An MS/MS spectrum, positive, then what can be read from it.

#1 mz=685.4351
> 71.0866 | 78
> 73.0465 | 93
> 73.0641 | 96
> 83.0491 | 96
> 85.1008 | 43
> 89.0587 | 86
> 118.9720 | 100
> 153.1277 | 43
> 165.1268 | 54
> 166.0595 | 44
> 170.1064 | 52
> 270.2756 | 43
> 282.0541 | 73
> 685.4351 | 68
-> Ion formula C42H63NaO4P+; adduct and structure open. This ion alone may not settle the call. Observed at 7.6 min.

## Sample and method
Acquired on: 6545 Q-TOF LC/MS
Run type: blank
Method: Agilent 6545 Q-TOF LC/MS
Title: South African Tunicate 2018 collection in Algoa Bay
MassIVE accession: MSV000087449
